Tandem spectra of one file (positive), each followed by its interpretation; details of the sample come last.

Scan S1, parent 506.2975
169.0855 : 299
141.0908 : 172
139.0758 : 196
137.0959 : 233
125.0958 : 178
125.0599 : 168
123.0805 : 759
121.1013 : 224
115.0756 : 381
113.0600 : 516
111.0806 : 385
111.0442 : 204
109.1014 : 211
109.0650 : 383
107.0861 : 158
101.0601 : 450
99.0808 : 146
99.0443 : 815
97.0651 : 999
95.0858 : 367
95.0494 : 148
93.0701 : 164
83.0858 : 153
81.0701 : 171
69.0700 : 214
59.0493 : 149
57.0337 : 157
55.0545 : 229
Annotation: Formula candidates: C24H44NO10+ 0.77; C25H48NO5S2+ 0.11. If right, neutral C24H40O10, [M+NH4]+. Assuming C24H44NO10+: peaks explained: 113.0600 C6H9O2+, 101.0601 C5H9O2+, 99.0443 C5H7O2+, 97.0651 C6H9O+. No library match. RT 10.4 min.

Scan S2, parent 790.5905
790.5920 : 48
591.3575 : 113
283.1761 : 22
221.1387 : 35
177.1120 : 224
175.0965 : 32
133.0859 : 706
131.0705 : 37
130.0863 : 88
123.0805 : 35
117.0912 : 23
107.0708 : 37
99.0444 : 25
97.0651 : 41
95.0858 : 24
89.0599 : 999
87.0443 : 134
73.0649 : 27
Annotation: Fragment formulas: 591.3575 C26H55O14+, 177.1120 C8H17O4+, 133.0859 C6H13O3+, 97.0651 C6H9O+, 89.0599 C4H9O2+, 87.0443 C4H7O2+. Ion C39H84NO14+, likely [M+NH4]+ of C39H80O14; structure open. Likely class: Organooxygen compounds. RT 10.4 min.
Chance of each structure for C39H80O14 [M+NH4]+: CCCCCCCCCCCCCOCCOCCOCCOCCOCCOCCOCCOCCOCCOCCOCCOCCOCCO 30% | CCCCCCCCCCCC(C)OCCOCCOCCOCCOCCOCCOCCOCCOCCOCCOCCOCCOCCO (in silico) 4% | CC(C)CCCCCCCCCCOCCOCCOCCOCCOCCOCCOCCOCCOCCOCCOCCOCCOCCO 4% | none of these 62%

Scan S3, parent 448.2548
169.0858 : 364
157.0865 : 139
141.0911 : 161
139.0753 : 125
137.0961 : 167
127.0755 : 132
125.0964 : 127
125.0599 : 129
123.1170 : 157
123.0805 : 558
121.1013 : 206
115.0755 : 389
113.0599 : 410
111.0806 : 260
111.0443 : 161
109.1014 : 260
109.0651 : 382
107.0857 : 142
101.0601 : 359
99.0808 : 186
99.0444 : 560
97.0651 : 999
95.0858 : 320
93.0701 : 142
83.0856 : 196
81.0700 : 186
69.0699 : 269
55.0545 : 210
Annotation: Best ion formula, uncertain: C21H38NO9+. This ion alone may not settle the call. RT 10.5 min.

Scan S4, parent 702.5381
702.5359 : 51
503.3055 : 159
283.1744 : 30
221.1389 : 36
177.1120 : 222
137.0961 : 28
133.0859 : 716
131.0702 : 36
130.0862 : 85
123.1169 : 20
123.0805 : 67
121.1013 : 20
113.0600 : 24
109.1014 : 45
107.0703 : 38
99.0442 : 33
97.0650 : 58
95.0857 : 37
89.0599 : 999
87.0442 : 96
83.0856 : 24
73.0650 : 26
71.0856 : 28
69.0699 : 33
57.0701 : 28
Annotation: Fragments: 503.3055 C22H47O12+, 177.1120 C8H17O4+, 133.0859 C6H13O3+, 97.0650 C6H9O+, 89.0599 C4H9O2+, 87.0442 C4H7O2+. Ion C35H76NO12+, likely [M+NH4]+ of C35H72O12; structure open. Likely class: Organooxygen compounds. RT 10.5 min.
Chance of each structure for C35H72O12 [M+NH4]+: CCCCCCCCCCCCCOCCOCCOCCOCCOCCOCCOCCOCCOCCOCCOCCO 46% | CC(C)CCCCCCCCCCOCCOCCOCCOCCOCCOCCOCCOCCOCCOCCOCCO 4% | none of these 50%

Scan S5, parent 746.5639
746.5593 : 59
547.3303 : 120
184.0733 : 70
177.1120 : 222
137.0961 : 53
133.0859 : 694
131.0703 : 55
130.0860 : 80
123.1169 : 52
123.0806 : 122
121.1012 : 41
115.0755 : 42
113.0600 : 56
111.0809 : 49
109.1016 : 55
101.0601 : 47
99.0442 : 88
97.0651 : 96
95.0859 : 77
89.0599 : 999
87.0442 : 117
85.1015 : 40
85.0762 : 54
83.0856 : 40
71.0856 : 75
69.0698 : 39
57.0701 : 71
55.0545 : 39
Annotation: Fragment formulas: 133.0859 C6H13O3+, 89.0599 C4H9O2+. Ion C37H80NO13+, likely [M+NH4]+ of C37H76O13; structure open. RT 10.5 min.
Chance of each structure for C37H76O13 [M+NH4]+: CCCCCCCCCCCCCOCCOCCOCCOCCOCCOCCOCCOCCOCCOCCOCCOCCO 20% | none of these 80%

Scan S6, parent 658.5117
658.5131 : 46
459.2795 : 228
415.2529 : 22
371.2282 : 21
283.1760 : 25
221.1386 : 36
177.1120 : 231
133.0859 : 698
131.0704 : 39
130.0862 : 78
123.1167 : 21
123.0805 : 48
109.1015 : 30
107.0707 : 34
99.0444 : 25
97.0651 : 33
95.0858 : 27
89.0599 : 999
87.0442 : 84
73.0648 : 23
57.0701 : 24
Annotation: Main product ions: 459.2795 C20H43O11+, 177.1120 C8H17O4+, 133.0859 C6H13O3+, 89.0599 C4H9O2+. Ion C33H72NO11+, likely [M+NH4]+ of C33H68O11; structure open. Likely class: Organooxygen compounds. RT 10.5 min.
Chance of each structure for C33H68O11 [M+NH4]+: C13-Alcohol-10-ethoxylate, CCCCCCCCCCCCCOCCOCCOCCOCCOCCOCCOCCOCCOCCOCCO 23% | CCCCCCCCCCCC(C)OCCOCCOCCOCCOCCOCCOCCOCCOCCOCCO 20% | CC(C)CCCCCCCCCCOCCOCCOCCOCCOCCOCCOCCOCCOCCOCCO 5% | none of these 52%

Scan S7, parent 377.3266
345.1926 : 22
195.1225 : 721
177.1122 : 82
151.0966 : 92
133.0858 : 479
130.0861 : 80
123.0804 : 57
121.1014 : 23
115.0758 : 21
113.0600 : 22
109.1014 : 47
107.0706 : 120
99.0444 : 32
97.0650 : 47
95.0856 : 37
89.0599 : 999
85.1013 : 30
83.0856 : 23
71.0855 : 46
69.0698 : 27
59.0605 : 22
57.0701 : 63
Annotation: Assigned ions: 195.1225 C8H19O5+, 151.0966 C6H15O4+, 107.0706 C4H11O3+, 57.0701 C4H9+. [M+H]+ of C21H44O5; a weak lead is 2-[2-[2-(2-tridecoxyethoxy)ethoxy]ethoxy]ethanol, CCCCCCCCCCCCCOCCOCCOCCOCCO or something close to it. Likely class: Organooxygen compounds. RT 10.5 min.
Chance of each structure for C21H44O5 [M+H]+: 2-[2-[2-(2-tridecoxyethoxy)ethoxy]ethoxy]ethanol, CCCCCCCCCCCCCOCCOCCOCCOCCO 60% | none of these 40%

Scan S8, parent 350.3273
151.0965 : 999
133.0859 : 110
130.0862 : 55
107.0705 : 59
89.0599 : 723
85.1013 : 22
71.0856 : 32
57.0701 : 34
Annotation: Peaks explained: 151.0965 C6H15O4+, 107.0705 C4H11O3+. [M+NH4]+ of C19H40O4; a weak lead is 2-[2-(2-tridecoxyethoxy)ethoxy]ethanol, CCCCCCCCCCCCCOCCOCCOCCO or something close to it. Likely class: Organooxygen compounds. RT 10.6 min.
Chance of each structure for C19H40O4 [M+NH4]+: 2-[2-(2-tridecoxyethoxy)ethoxy]ethanol, CCCCCCCCCCCCCOCCOCCOCCO 50% | 2-[2-(2-tridecan-2-yloxyethoxy)ethoxy]ethanol, CCCCCCCCCCCC(C)OCCOCCOCCO 9% | none of these 41%

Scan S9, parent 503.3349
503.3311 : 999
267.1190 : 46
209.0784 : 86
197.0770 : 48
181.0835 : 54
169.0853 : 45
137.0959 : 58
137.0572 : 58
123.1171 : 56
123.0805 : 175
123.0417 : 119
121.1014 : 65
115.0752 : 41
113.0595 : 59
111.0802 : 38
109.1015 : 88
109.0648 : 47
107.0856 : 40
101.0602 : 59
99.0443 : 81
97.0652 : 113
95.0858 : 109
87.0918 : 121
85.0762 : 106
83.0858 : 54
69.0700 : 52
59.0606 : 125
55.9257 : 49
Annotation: By mass alone: 97.0652 C6H9O+, 95.0858 C7H11+, 87.0918 C4H11N2+, 85.0762 C4H9N2+, 59.0606 C2H7N2+. Formula candidates: C26H43N6O4+ 0.10. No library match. RT 10.6 min.

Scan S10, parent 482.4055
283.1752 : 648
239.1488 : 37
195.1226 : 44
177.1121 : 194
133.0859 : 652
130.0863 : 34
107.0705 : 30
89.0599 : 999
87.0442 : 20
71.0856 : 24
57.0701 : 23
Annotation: Assigned ions: 283.1752 C12H27O7+, 195.1226 C8H19O5+. Ion C25H56NO7+, likely [M+NH4]+ of C25H52O7; structure open. Likely class: Organooxygen compounds. RT 10.6 min.
Chance of each structure for C25H52O7 [M+NH4]+: CCCCCCCCCCCCCOCCOCCOCCOCCOCCOCCO 27% | CCCCCCCCCCCC(C)OCCOCCOCCOCCOCCOCCO (in silico) 8% | none of these 65%

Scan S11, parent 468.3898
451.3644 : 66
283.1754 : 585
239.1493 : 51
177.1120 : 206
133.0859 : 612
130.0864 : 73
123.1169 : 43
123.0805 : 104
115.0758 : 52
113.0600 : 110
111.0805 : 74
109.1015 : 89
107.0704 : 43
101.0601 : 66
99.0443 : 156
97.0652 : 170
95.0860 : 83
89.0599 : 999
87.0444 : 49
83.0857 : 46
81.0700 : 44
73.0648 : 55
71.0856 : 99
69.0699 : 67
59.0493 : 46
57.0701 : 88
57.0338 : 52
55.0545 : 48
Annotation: Peaks explained: 283.1754 C12H27O7+, 99.0443 C5H7O2+, 97.0652 C6H9O+. Ion C24H54NO7+, likely [M+NH4]+ of C24H50O7; structure open. Likely class: Organooxygen compounds. RT 10.6 min.
Chance of each structure for C24H50O7 [M+NH4]+: Hexaethylene glycol monododecyl ether, CCCCCCCCCCCCOCCOCCOCCOCCOCCOCCO 38% | CCCCCCCCCCC(C)OCCOCCOCCOCCOCCOCCO (in silico) 5% | none of these 57%

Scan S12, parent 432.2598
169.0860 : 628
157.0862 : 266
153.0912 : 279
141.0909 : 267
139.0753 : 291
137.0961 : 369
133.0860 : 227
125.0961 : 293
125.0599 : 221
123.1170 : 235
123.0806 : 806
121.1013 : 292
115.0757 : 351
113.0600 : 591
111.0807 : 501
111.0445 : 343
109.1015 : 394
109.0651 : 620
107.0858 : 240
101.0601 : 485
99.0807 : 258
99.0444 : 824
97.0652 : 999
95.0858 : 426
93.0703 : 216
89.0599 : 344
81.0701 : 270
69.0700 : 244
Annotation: Main product ions: 169.0860 C9H13O3+, 109.0651 C7H9O+, 99.0444 C5H7O2+, 97.0652 C6H9O+. Ion C21H38NO8+, likely [M+NH4]+ of C21H34O8; structure open. RT 10.6 min.

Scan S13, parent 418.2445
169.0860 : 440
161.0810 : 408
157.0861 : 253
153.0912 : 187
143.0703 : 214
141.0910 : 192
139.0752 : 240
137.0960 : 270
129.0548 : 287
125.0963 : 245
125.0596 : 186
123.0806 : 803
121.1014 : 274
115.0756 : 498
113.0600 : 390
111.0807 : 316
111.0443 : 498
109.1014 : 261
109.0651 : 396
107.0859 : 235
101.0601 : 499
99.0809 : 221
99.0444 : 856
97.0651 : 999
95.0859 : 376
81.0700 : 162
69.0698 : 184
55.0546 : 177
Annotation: Assigned ions: 111.0443 C6H7O2+, 101.0601 C5H9O2+, 99.0444 C5H7O2+, 97.0651 C6H9O+. Best ion formula, uncertain: C20H36NO8+. RT 10.6 min.

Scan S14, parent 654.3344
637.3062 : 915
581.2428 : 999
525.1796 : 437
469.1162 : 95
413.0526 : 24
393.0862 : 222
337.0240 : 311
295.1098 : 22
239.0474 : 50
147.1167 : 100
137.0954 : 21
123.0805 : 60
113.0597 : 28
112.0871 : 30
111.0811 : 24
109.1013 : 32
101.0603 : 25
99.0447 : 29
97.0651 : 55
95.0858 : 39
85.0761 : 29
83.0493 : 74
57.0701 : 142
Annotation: Neutral losses: NH3 to 637.3062. Fragment formulas: 637.3062 C33H51O8P2+, 581.2428 C29H43O8P2+, 525.1796 C25H35O8P2+. Tentatively CC(C)(C)c1ccc(OP2(=O)OCC3(CO2)COP(=O)(Oc2ccc(C(C)(C)C)cc2C(C)(C)C)OC3)c(C(C)(C)C)c1 (C33H50O8P2, [M+NH4]+). Likely class: Organic phosphoric acids and derivatives. RT 10.6 min.
Chance of each structure for C33H50O8P2 [M+NH4]+: CC(C)(C)c1ccc(OP2(=O)OCC3(CO2)COP(=O)(Oc2ccc(C(C)(C)C)cc2C(C)(C)C)OC3)c(C(C)(C)C)c1 65% | none of these 35%

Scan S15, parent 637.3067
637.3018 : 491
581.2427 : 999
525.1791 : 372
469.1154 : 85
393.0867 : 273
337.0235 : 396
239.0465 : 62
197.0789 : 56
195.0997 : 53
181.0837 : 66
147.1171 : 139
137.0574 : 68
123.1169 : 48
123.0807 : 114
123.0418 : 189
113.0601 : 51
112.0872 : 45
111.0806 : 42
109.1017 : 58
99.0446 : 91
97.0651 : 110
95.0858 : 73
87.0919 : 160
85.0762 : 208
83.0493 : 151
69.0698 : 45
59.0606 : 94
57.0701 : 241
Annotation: Neutral losses: C4H8 to 581.2427. Fragment formulas: 581.2427 C29H43O8P2+, 525.1791 C25H35O8P2+, 393.0867 C15H23O8P2+, 337.0235 C11H15O8P2+. Tentatively CC(C)(C)c1ccc(OP2(=O)OCC3(CO2)COP(=O)(Oc2ccc(C(C)(C)C)cc2C(C)(C)C)OC3)c(C(C)(C)C)c1 (C33H50O8P2, [M+H]+). RT 10.6 min.
Chance of each structure for C33H50O8P2 [M+H]+: CC(C)(C)c1ccc(OP2(=O)OCC3(CO2)COP(=O)(Oc2ccc(C(C)(C)C)cc2C(C)(C)C)OC3)c(C(C)(C)C)c1 59% | none of these 41%

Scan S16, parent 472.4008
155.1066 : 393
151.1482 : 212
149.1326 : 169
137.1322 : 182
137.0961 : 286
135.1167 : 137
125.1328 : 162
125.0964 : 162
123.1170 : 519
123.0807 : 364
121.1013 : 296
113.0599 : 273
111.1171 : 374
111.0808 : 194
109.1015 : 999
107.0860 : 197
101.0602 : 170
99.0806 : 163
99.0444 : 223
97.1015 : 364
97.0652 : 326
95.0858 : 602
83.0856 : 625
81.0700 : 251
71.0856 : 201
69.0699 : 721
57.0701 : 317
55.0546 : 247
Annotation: Best ion formula, uncertain: C27H54NO5+. The call may need more than this one scan. RT 10.7 min.

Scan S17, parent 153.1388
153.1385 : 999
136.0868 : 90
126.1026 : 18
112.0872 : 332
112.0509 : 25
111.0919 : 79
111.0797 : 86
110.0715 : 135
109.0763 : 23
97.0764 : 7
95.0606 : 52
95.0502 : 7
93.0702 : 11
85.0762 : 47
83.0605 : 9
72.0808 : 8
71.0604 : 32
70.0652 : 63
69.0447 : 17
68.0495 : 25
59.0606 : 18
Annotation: Neutral losses: C3H6 to 111.0919, C5H8 to 85.0762. Fragments: 111.0919 C6H11N2+, 95.0606 C5H7N2+, 70.0652 C4H8N+. Best ion formula, uncertain: C9H17N2+. RT 10.7 min.

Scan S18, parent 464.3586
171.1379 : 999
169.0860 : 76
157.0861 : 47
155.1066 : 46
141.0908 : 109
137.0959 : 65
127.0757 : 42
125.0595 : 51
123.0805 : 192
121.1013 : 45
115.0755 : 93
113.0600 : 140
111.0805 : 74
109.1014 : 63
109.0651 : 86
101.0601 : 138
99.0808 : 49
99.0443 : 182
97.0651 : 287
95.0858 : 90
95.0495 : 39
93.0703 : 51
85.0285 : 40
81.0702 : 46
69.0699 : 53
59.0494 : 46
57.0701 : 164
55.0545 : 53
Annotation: Assigned ions: 171.1379 C10H19O2+, 99.0443 C5H7O2+, 97.0651 C6H9O+. [M+NH4]+ of C24H46O7; a weak lead is Tetraethylene glycol di(2-ethylhexanoate), CCCCC(CC)C(=O)OCCOCCOCCOCCOC(=O)C(CC)CCCC or something close to it. Likely class: Fatty Acyls. RT 10.7 min.
Chance of each structure for C24H46O7 [M+NH4]+: Tetraethylene glycol di(2-ethylhexanoate), CCCCC(CC)C(=O)OCCOCCOCCOCCOC(=O)C(CC)CCCC 43% | none of these 57%

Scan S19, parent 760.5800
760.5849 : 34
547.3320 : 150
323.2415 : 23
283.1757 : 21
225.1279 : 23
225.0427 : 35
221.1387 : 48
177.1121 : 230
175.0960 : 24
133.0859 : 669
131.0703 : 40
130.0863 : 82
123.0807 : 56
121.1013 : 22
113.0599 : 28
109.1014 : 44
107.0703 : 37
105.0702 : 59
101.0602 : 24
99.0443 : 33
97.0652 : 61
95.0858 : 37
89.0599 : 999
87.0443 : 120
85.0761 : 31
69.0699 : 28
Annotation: Main product ions: 177.1121 C8H17O4+, 133.0859 C6H13O3+, 89.0599 C4H9O2+. Ion C38H82NO13+, likely [M+NH4]+ of C38H78O13; structure open. Likely class: Organooxygen compounds. RT 10.7 min.
Chance of each structure for C38H78O13 [M+NH4]+: CCCCCCCCCCCCCCOCCOCCOCCOCCOCCOCCOCCOCCOCCOCCOCCOCCO 36% | CCCCCCCCCCCCC(C)OCCOCCOCCOCCOCCOCCOCCOCCOCCOCCOCCOCCO (in silico) 3% | none of these 61%

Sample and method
MS platform: Q Exactive
Method: positive mode, Q Exactive, MS2 DDA
Run type: blank
Title: DOM LCMS Interlab Ring Trial - Lab 2
